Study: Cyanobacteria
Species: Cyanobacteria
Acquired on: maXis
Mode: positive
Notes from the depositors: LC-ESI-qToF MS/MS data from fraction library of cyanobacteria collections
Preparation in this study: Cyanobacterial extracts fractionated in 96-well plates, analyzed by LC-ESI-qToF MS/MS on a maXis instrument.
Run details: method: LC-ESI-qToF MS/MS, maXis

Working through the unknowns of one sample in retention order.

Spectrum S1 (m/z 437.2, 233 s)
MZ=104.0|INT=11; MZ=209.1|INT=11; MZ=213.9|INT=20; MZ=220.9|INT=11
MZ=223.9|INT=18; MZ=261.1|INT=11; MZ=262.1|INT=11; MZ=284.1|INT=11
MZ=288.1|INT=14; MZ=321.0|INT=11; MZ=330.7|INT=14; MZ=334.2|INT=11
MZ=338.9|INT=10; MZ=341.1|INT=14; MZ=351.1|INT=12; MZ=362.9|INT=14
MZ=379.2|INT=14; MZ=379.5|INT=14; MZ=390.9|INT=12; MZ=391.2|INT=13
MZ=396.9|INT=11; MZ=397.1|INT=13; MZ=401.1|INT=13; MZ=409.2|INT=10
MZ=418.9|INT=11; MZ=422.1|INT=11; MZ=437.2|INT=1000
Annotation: Tentative composition C24H30NaO6+. Another ion of the same compound would help confirm this.

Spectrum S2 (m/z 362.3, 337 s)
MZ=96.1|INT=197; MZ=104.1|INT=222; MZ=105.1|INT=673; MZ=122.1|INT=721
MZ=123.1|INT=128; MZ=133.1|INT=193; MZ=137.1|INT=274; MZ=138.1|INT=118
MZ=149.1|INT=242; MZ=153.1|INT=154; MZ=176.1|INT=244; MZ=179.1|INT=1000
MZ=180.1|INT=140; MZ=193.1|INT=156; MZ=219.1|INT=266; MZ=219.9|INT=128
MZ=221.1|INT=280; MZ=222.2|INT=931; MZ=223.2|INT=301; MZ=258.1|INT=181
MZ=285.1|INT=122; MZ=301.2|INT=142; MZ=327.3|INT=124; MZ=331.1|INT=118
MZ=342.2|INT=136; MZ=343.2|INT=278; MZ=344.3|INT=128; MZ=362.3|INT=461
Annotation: Tentative composition C22H36NO3+.
Ranked candidates for C22H35NO3 [M+H]+: O=C(O)CCCCCCCCCCCCC(=O)NCCc1ccccc1 (in silico) (11%) | not listed (89%)

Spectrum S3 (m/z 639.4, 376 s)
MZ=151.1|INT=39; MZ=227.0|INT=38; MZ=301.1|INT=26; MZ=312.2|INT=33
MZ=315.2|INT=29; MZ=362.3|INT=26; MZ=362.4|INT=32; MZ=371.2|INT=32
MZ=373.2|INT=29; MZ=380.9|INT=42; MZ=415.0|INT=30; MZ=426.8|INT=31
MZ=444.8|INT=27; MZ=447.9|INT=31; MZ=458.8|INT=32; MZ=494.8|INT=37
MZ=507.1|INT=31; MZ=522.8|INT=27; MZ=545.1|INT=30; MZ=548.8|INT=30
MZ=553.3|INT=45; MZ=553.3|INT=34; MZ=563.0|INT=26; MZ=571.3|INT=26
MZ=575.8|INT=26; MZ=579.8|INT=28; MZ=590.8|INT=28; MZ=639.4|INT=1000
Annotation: Tentative composition C33H60NaO10+. Another ion of the same compound would help confirm this.
